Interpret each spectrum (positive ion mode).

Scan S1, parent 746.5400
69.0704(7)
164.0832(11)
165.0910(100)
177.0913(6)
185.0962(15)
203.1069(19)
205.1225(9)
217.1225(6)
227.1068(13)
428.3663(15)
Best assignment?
By mass alone: 69.0704 C5H9+. Retention time: 10.9 min.

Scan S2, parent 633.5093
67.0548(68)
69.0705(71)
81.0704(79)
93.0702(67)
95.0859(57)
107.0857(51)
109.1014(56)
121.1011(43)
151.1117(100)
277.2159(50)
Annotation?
By mass alone: 109.1014 C8H13+, 107.0857 C8H11+, 95.0859 C7H11+, 93.0702 C7H9+, 81.0704 C6H9+, 69.0705 C5H9+, 67.0548 C5H7+. Retention time: 9.2 min.

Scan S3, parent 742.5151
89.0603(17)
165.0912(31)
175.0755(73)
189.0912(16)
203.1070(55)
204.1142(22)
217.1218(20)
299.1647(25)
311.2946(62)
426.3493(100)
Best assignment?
By mass alone: 89.0603 C4H9O2+. Possible markers: 89.0603 (polyethylene glycol unit). Retention time: 9.1 min.

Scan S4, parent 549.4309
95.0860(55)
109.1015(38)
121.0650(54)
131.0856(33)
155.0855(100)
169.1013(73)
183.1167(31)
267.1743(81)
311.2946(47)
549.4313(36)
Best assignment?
By mass alone: 169.1013 C13H13+, 155.0855 C12H11+, 131.0856 C10H11+, 109.1015 C8H13+, 95.0860 C7H11+. Retention time: 9.5 min.

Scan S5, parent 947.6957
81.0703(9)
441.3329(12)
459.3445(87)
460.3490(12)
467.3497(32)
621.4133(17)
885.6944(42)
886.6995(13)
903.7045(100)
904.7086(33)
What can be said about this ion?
By mass alone: 81.0703 C6H9+. Retention time: 10.3 min.

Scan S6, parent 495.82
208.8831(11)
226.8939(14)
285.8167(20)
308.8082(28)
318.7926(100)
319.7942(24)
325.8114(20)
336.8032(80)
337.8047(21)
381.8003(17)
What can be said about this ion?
Likely inorganic or metal-containing ion. Confidence 0.80. Retention time: 9.7 min.

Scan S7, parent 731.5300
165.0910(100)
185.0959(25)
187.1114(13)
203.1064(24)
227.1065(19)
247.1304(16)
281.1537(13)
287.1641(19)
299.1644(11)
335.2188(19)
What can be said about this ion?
Not annotated. Retention time: 10.3 min.

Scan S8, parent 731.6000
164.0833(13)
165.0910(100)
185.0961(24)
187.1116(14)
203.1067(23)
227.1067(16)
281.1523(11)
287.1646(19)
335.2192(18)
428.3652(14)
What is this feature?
Unknown. Retention time: 10.3 min.

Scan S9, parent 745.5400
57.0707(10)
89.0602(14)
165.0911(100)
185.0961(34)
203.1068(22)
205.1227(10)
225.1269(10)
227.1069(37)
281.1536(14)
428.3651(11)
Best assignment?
By mass alone: 89.0602 C4H9O2+, 57.0707 C4H9+. Retention time: 10.9 min.

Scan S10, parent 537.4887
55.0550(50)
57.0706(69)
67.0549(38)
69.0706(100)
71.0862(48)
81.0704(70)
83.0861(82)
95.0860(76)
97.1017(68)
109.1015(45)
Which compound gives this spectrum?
By mass alone: 109.1015 C8H13+, 97.1017 C7H13+, 95.0860 C7H11+, 83.0861 C6H11+, 81.0704 C6H9+, 71.0862 C5H11+, 69.0706 C5H9+, 67.0549 C5H7+, 57.0706 C4H9+, 55.0550 C4H7+. Retention time: 9.5 min.

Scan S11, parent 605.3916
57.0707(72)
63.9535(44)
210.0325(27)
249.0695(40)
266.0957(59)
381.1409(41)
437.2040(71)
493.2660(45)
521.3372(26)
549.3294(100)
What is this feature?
By mass alone: 57.0707 C4H9+. Retention time: 10.4 min.

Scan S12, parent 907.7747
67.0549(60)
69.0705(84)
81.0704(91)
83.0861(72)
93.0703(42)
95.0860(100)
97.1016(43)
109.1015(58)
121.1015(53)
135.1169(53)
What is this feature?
By mass alone: 135.1169 C10H15+, 109.1015 C8H13+, 97.1016 C7H13+, 95.0860 C7H11+, 93.0703 C7H9+, 83.0861 C6H11+, 81.0704 C6H9+, 69.0705 C5H9+, 67.0549 C5H7+. Retention time: 10.3 min.

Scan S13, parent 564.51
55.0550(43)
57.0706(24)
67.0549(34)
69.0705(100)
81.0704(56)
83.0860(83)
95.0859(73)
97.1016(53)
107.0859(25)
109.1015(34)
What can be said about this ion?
Ion formula probably C36H67O4+. Retention time: 9.5 min.

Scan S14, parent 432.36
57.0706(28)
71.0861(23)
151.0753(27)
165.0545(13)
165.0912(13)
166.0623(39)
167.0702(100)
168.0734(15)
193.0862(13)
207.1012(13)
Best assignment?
By mass alone: 71.0861 C5H11+, 57.0706 C4H9+. Retention time: 10.1 min.

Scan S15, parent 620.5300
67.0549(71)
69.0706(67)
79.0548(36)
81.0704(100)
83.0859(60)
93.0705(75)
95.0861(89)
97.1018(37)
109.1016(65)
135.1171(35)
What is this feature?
By mass alone: 135.1171 C10H15+, 109.1016 C8H13+, 97.1018 C7H13+, 95.0861 C7H11+, 93.0705 C7H9+, 83.0859 C6H11+, 81.0704 C6H9+, 79.0548 C6H7+, 69.0706 C5H9+, 67.0549 C5H7+. Retention time: 9.3 min.

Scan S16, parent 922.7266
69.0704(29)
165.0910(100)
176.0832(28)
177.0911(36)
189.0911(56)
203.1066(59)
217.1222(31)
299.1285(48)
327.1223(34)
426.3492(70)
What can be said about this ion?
By mass alone: 69.0704 C5H9+. Retention time: 9.7 min.

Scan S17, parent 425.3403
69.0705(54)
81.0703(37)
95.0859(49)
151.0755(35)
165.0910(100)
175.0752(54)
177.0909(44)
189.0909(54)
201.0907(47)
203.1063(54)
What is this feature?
By mass alone: 95.0859 C7H11+, 81.0703 C6H9+, 69.0705 C5H9+. Retention time: 10.1 min.

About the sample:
Species: Euphorbiaceae
Instrument: Q-Exactive Plus
Preparation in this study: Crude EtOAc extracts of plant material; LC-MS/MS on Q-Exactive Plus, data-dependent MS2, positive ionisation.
Method: Q-Exactive Plus, ddMS2, positive mode
Extract: ethyl acetate
Setting: New Caledonia
Material: plant crude extract
Project: New Caledonian Euphorbiaceae part2
MassIVE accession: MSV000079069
